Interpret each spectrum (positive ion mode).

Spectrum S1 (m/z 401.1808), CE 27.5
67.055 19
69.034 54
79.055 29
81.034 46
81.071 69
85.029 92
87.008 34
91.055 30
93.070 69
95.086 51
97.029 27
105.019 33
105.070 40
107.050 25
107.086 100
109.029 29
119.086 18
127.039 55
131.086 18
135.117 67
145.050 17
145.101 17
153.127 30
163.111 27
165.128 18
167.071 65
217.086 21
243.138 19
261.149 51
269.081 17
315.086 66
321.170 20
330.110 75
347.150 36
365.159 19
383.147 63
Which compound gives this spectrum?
Likely formula C19H28O9 ([M+H]+, ion C19H29O9+).
Fragment ions: 67.055: C5H7+ | 69.034: C4H5O+ | 79.055: C6H7+ | 81.034: C5H5O+ | 81.071: C6H9+ | 85.029: C4H5O2+ | 87.008: C3H3O3+ | 91.055: C7H7+ | 93.070: C7H9+ | 95.086: C7H11+ | 97.029: C5H5O2+ | 105.019: C3H5O4+ | 105.070: C8H9+ | 107.050: C7H7O+ | 107.086: C8H11+ | 109.029: C6H5O2+ | 119.086: C9H11+ | 127.039: C6H7O3+ | 131.086: C10H11+ | 135.117: C10H15+ | 145.050: C6H9O4+ | 145.101: C11H13+ | 153.127: C10H17O+ | 163.111: C11H15O+ | 165.128: C11H17O+ | 167.071: C9H11O3+ | 217.086: C13H13O3+ (loss of C6H16O6) | 243.138: C16H19O2+ (loss of C3H10O7) | 261.149: C16H21O3+ (loss of C3H8O6) | 269.081: C16H13O4+ (loss of C3H16O5) | 321.170: C18H25O5+ (loss of CH4O4) | 347.150: C19H23O6+ (loss of 3 H2O)

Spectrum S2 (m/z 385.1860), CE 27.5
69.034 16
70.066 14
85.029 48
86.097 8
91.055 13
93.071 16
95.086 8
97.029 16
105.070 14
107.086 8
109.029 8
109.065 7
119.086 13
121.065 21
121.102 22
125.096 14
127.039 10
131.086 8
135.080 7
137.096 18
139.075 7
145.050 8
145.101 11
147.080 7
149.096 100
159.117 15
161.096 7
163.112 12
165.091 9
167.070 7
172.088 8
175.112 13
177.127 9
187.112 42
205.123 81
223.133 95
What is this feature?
Neutral losses: C6H10O5 to 223.133, C6H12O6 to 205.123. Fragments with one fitting formula: 163.112 C11H15O+, 159.117 C12H15+, 149.096 C10H13O+, 145.101 C11H13+, 137.096 C9H13O+, 131.086 C10H11+, 127.039 C6H7O3+, 125.096 C8H13O+, 121.102 C9H13+, 121.065 C8H9O+, 119.086 C9H11+, 109.065 C7H9O+, 109.029 C6H5O2+, 107.086 C8H11+, 105.070 C8H9+, 97.029 C5H5O2+, 95.086 C7H11+, 93.071 C7H9+, 86.097 C5H12N+, 85.029 C4H5O2+.

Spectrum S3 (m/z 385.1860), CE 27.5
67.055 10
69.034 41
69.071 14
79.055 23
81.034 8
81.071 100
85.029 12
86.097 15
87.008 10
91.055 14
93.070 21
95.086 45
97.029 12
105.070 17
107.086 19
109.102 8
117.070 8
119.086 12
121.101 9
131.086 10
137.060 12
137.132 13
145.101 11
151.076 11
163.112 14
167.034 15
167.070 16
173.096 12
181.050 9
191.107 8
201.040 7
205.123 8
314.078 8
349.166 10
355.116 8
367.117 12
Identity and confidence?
Fragments with one fitting formula: 163.112 C11H15O+, 145.101 C11H13+, 137.132 C10H17+, 131.086 C10H11+, 121.101 C9H13+, 119.086 C9H11+, 117.070 C9H9+, 109.102 C8H13+, 107.086 C8H11+, 105.070 C8H9+, 97.029 C5H5O2+, 95.086 C7H11+, 93.070 C7H9+, 91.055 C7H7+, 87.008 C3H3O3+, 86.097 C5H12N+, 85.029 C4H5O2+, 81.071 C6H9+, 81.034 C5H5O+, 79.055 C6H7+.

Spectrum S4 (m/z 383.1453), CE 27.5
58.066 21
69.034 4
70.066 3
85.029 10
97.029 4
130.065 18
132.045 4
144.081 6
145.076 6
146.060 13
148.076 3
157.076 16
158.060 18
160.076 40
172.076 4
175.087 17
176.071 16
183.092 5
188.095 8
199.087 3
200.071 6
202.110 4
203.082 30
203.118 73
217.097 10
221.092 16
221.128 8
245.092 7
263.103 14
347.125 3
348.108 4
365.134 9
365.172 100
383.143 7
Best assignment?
Best ion formula, uncertain: C17H23N2O8+.
Fragment ions: 58.066: C3H8N+ | 85.029: C4H5O2+ | 130.065: C9H8N+ | 132.045: C8H6NO+ | 144.081: C10H10N+ | 145.076: C9H9N2+ | 146.060: C9H8NO+ | 157.076: C10H9N2+ | 158.060: C10H8NO+ | 160.076: C10H10NO+ | 175.087: C10H11N2O+ | 176.071: C10H10NO2+ | 183.092: C12H11N2+ | 200.071: C12H10NO2+ (loss of C5H13NO6) | 203.082: C11H11N2O2+ (loss of C6H12O6) | 203.118: C12H15N2O+ (loss of C5H8O7) | 217.097: C12H13N2O2+ (loss of C5H10O6) | 221.092: C11H13N2O3+ (loss of C6H10O5) | 245.092: C13H13N2O3+ (loss of C4H10O5) | 263.103: C13H15N2O4+ (loss of C4H8O4) | 365.134: C17H21N2O7+ (loss of H2O) | 383.143: precursor

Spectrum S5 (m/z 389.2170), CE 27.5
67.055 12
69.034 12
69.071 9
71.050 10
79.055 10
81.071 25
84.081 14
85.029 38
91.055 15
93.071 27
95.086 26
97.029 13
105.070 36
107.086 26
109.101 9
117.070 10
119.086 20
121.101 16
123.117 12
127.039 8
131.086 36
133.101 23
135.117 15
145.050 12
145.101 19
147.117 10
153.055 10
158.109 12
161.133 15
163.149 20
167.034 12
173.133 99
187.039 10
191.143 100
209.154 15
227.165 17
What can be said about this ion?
Neutral losses: C6H10O5 to 227.165, C6H12O6 to 209.154. Fragments with one fitting formula: 173.133 C13H17+, 163.149 C12H19+, 161.133 C12H17+, 153.055 C8H9O3+, 147.117 C11H15+, 145.101 C11H13+, 145.050 C6H9O4+, 135.117 C10H15+, 133.101 C10H13+, 131.086 C10H11+, 127.039 C6H7O3+, 123.117 C9H15+, 121.101 C9H13+, 119.086 C9H11+, 117.070 C9H9+, 109.101 C8H13+, 107.086 C8H11+, 105.070 C8H9+, 97.029 C5H5O2+, 95.086 C7H11+, 93.071 C7H9+, 91.055 C7H7+, 85.029 C4H5O2+, 84.081 C5H10N+, 81.071 C6H9+, 79.055 C6H7+, 71.050 C4H7O+, 69.071 C5H9+. Possible markers: 91.055 (benzyl or tropylium).

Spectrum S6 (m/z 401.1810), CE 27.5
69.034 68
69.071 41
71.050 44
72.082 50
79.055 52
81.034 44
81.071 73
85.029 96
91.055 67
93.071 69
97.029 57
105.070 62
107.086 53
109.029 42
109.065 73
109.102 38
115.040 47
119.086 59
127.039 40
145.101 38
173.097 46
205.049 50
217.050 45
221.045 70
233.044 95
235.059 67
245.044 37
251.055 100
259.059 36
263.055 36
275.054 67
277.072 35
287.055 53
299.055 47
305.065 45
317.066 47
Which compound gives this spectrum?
Best ion formula, uncertain: C19H29O9+.
Fragment ions: 69.034: C4H5O+ | 69.071: C5H9+ | 71.050: C4H7O+ | 79.055: C6H7+ | 81.034: C5H5O+ | 81.071: C6H9+ | 85.029: C4H5O2+ | 91.055: C7H7+ | 93.071: C7H9+ | 97.029: C5H5O2+ | 105.070: C8H9+ | 107.086: C8H11+ | 109.029: C6H5O2+ | 109.065: C7H9O+ | 109.102: C8H13+ | 115.040: C5H7O3+ | 119.086: C9H11+ | 127.039: C6H7O3+ | 145.101: C11H13+ | 173.097: C12H13O+ | 205.049: C11H9O4+ (loss of C8H20O5) | 217.050: C12H9O4+ (loss of C7H20O5)

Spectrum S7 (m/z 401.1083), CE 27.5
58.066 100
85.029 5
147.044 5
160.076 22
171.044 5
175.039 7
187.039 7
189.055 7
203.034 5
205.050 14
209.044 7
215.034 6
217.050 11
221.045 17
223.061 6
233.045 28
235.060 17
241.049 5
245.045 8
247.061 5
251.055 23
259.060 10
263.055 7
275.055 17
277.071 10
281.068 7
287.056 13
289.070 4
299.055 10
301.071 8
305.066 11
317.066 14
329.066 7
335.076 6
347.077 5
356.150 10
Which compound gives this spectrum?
Likely formula C17H20O11 ([M+H]+, ion C17H21O11+).
Fragment ions: 85.029: C4H5O2+ | 147.044: C9H7O2+ | 171.044: C11H7O2+ | 175.039: C10H7O3+ | 187.039: C11H7O3+ | 189.055: C11H9O3+ | 203.034: C11H7O4+ (loss of C6H14O7) | 205.050: C11H9O4+ (loss of C6H12O7) | 209.044: C10H9O5+ (loss of C7H12O6) | 215.034: C12H7O4+ (loss of C5H14O7) | 217.050: C12H9O4+ (loss of C5H12O7) | 221.045: C11H9O5+ (loss of C6H12O6) | 223.061: C11H11O5+ (loss of C6H10O6) | 233.045: C12H9O5+ (loss of C5H12O6) | 235.060: C12H11O5+ (loss of C5H10O6) | 241.049: C14H9O4+ (loss of C3H12O7) | 247.061: C13H11O5+ (loss of C4H10O6) | 251.055: C12H11O6+ (loss of C5H10O5) | 259.060: C14H11O5+ (loss of C3H10O6) | 263.055: C13H11O6+ (loss of C4H10O5) | 275.055: C14H11O6+ (loss of C3H10O5) | 277.071: C14H13O6+ (loss of C3H8O5) | 287.056: C15H11O6+ (loss of C2H10O5) | 289.070: C15H13O6+ (loss of C2H8O5) | 299.055: C16H11O6+ (loss of CH10O5) | 301.071: C16H13O6+ (loss of CH8O5) | 305.066: C15H13O7+ (loss of C2H8O4) | 317.066: C16H13O7+ (loss of CH8O4) | 329.066: C17H13O7+ (loss of H8O4) | 335.076: C16H15O8+ (loss of CH6O3) | 347.077: C17H15O8+ (loss of 3 H2O)

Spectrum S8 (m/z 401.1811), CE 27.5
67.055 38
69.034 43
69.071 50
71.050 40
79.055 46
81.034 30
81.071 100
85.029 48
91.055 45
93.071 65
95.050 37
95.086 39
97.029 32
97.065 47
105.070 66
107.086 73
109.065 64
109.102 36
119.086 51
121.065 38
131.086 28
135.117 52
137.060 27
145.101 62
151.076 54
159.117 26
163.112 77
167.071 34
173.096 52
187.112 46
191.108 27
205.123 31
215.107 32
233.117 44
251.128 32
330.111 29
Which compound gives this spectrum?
Best ion formula, uncertain: C19H29O9+.
Fragment ions: 67.055: C5H7+ | 69.034: C4H5O+ | 69.071: C5H9+ | 71.050: C4H7O+ | 79.055: C6H7+ | 81.034: C5H5O+ | 81.071: C6H9+ | 85.029: C4H5O2+ | 91.055: C7H7+ | 93.071: C7H9+ | 95.050: C6H7O+ | 95.086: C7H11+ | 97.029: C5H5O2+ | 97.065: C6H9O+ | 105.070: C8H9+ | 107.086: C8H11+ | 109.065: C7H9O+ | 109.102: C8H13+ | 119.086: C9H11+ | 121.065: C8H9O+ | 131.086: C10H11+ | 135.117: C10H15+ | 137.060: C8H9O2+ | 145.101: C11H13+ | 151.076: C9H11O2+ | 159.117: C12H15+ | 163.112: C11H15O+ | 167.071: C9H11O3+ | 173.096: C12H13O+ | 187.112: C13H15O+ | 191.108: C12H15O2+ | 205.123: C13H17O2+ (loss of C6H12O7) | 215.107: C14H15O2+ (loss of C5H14O7) | 233.117: C14H17O3+ (loss of C5H12O6) | 251.128: C14H19O4+ (loss of C5H10O5)

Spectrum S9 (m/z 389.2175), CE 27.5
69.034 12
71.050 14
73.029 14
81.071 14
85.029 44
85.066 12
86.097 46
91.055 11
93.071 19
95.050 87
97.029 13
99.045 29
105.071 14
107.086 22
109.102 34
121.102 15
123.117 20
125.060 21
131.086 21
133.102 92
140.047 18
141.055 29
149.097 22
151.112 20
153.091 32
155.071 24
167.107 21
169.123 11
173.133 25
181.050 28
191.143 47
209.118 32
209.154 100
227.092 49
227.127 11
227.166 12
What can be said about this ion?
Neutral losses: C6H10O5 to 227.166, C6H12O6 to 209.154. Fragments with one fitting formula: 173.133 C13H17+, 169.123 C10H17O2+, 167.107 C10H15O2+, 155.071 C8H11O3+, 151.112 C10H15O+, 149.097 C10H13O+, 141.055 C7H9O3+, 133.102 C10H13+, 131.086 C10H11+, 125.060 C7H9O2+, 123.117 C9H15+, 109.102 C8H13+, 107.086 C8H11+, 105.071 C8H9+, 99.045 C5H7O2+, 95.050 C6H7O+, 86.097 C5H12N+, 85.029 C4H5O2+. Possible markers: 86.097 (leucine or isoleucine immonium).

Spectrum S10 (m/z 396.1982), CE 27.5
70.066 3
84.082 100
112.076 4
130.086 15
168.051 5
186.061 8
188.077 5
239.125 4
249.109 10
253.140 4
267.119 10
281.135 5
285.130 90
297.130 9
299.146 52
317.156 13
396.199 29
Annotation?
Candidate ion formulas, none certain: C15H30N3O9+, score 0.66. If C15H30N3O9+: fragments: 317.156 C10H25N2O9+, 299.146 C10H23N2O8+, 297.130 C10H21N2O8+, 285.130 C9H21N2O8+, 281.135 C10H21N2O7+, 267.119 C9H19N2O7+, 253.140 C9H21N2O6+, 249.109 C9H17N2O6+, 186.061 C4H12NO7+, 168.051 C4H10NO6+, 130.086 C6H12NO2+, 112.076 C6H10NO+, 84.082 C5H10N+.

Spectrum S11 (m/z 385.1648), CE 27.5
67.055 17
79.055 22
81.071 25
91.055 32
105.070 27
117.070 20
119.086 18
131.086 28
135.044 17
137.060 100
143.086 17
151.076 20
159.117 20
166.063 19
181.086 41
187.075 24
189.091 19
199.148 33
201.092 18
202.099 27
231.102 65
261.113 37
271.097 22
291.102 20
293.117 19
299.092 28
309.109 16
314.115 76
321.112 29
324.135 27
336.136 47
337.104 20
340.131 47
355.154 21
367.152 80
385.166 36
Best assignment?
Likely formula C22H24O6 ([M+H]+, ion C22H25O6+).
Fragment ions: 67.055: C5H7+ | 79.055: C6H7+ | 81.071: C6H9+ | 91.055: C7H7+ | 105.070: C8H9+ | 117.070: C9H9+ | 119.086: C9H11+ | 131.086: C10H11+ | 135.044: C8H7O2+ | 137.060: C8H9O2+ | 143.086: C11H11+ | 151.076: C9H11O2+ | 159.117: C12H15+ | 166.063: C9H10O3+• | 181.086: C10H13O3+ | 187.075: C12H11O2+ (loss of C10H14O4) | 189.091: C12H13O2+ (loss of C10H12O4) | 199.148: C15H19+ (loss of C7H6O6) | 201.092: C13H13O2+ (loss of C9H12O4) | 202.099: C13H14O2+• | 231.102: C14H15O3+ (loss of C8H10O3) | 261.113: C15H17O4+ (loss of C7H8O2) | 271.097: C16H15O4+ (loss of C6H10O2) | 291.102: C19H15O3+ (loss of C3H10O3) | 293.117: C19H17O3+ (loss of C3H8O3) | 299.092: C17H15O5+ (loss of C5H10O) | 314.115: C18H18O5+• | 321.112: C20H17O4+ (loss of C2H8O2) | 324.135: C20H20O4+• | 336.136: C21H20O4+• | 340.131: C20H20O5+• | 385.166: precursor

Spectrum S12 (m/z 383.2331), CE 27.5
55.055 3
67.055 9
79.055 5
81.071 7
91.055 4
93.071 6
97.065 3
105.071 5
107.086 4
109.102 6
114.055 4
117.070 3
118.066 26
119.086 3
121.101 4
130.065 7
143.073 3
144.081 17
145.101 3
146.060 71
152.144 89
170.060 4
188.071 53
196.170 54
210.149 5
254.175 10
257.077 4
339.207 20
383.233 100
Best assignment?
Likely formula C23H30N2O3 ([M+H]+, ion C23H31N2O3+).
Fragment ions: 67.055: C5H7+ | 79.055: C6H7+ | 81.071: C6H9+ | 91.055: C7H7+ | 93.071: C7H9+ | 105.071: C8H9+ | 107.086: C8H11+ | 109.102: C8H13+ | 114.055: C5H8NO2+ | 118.066: C8H8N+ | 121.101: C9H13+ | 130.065: C9H8N+ | 144.081: C10H10N+ | 146.060: C9H8NO+ | 152.144: C10H18N+ | 170.060: C11H8NO+ | 188.071: C11H10NO2+ (loss of C12H21NO) | 196.170: C12H22NO+ (loss of C11H9NO2) | 210.149: C12H20NO2+ (loss of C11H11NO) | 254.175: C14H24NO3+ (loss of C9H7N) | 339.207: C21H27N2O2+ (loss of C2H4O) | 383.233: precursor

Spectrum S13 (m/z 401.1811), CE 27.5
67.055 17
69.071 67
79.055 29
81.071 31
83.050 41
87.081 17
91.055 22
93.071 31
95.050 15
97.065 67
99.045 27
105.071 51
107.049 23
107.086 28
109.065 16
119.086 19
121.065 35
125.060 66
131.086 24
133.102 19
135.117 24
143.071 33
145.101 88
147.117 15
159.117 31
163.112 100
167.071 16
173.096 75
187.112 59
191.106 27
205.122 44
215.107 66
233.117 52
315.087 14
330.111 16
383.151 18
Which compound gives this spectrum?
Likely formula C19H28O9 ([M+H]+, ion C19H29O9+).
Fragment ions: 67.055: C5H7+ | 69.071: C5H9+ | 79.055: C6H7+ | 81.071: C6H9+ | 83.050: C5H7O+ | 87.081: C5H11O+ | 91.055: C7H7+ | 93.071: C7H9+ | 95.050: C6H7O+ | 97.065: C6H9O+ | 99.045: C5H7O2+ | 105.071: C8H9+ | 107.049: C7H7O+ | 107.086: C8H11+ | 109.065: C7H9O+ | 119.086: C9H11+ | 121.065: C8H9O+ | 125.060: C7H9O2+ | 131.086: C10H11+ | 133.102: C10H13+ | 135.117: C10H15+ | 143.071: C7H11O3+ | 145.101: C11H13+ | 147.117: C11H15+ | 159.117: C12H15+ | 163.112: C11H15O+ | 167.071: C9H11O3+ | 173.096: C12H13O+ | 187.112: C13H15O+ | 191.106: C12H15O2+ | 205.122: C13H17O2+ (loss of C6H12O7) | 215.107: C14H15O2+ (loss of C5H14O7) | 233.117: C14H17O3+ (loss of C5H12O6)

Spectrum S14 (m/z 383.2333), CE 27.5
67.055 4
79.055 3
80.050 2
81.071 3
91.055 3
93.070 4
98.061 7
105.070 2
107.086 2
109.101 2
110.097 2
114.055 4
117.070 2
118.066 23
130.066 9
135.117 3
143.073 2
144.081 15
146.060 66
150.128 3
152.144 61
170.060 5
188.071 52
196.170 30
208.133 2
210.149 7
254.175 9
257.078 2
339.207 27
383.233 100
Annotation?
Likely formula C23H30N2O3 ([M+H]+, ion C23H31N2O3+).
Fragment ions: 67.055: C5H7+ | 79.055: C6H7+ | 81.071: C6H9+ | 91.055: C7H7+ | 93.070: C7H9+ | 98.061: C5H8NO+ | 114.055: C5H8NO2+ | 118.066: C8H8N+ | 130.066: C9H8N+ | 144.081: C10H10N+ | 146.060: C9H8NO+ | 150.128: C10H16N+ | 152.144: C10H18N+ | 170.060: C11H8NO+ | 188.071: C11H10NO2+ (loss of C12H21NO) | 196.170: C12H22NO+ (loss of C11H9NO2) | 210.149: C12H20NO2+ (loss of C11H11NO) | 254.175: C14H24NO3+ (loss of C9H7N) | 339.207: C21H27N2O2+ (loss of C2H4O) | 383.233: precursor

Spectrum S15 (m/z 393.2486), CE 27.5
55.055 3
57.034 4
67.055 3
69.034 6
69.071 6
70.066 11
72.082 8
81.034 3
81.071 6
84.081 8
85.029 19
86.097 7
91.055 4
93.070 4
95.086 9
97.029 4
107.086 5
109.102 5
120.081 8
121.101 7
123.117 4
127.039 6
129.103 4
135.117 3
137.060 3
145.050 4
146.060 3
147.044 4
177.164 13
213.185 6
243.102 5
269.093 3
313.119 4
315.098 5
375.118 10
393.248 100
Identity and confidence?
Neutral losses: C6H12O6 to 213.185. Fragments with one fitting formula: 145.050 C6H9O4+, 137.060 C8H9O2+, 135.117 C10H15+, 129.103 C6H13N2O+, 127.039 C6H7O3+, 123.117 C9H15+, 121.101 C9H13+, 120.081 C8H10N+, 109.102 C8H13+, 107.086 C8H11+, 97.029 C5H5O2+, 95.086 C7H11+, 93.070 C7H9+, 91.055 C7H7+, 86.097 C5H12N+, 85.029 C4H5O2+, 84.081 C5H10N+, 81.071 C6H9+, 81.034 C5H5O+. Possible markers: 120.081 (phenylalanine immonium), 91.055 (benzyl or tropylium), 86.097 (leucine or isoleucine immonium).

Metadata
Study organism: Zanthoxylum armatum
MS platform: Q Exactive
Project: Reference metabolome of Zanthoxylum armatum, several tissues, redundant spectra removed
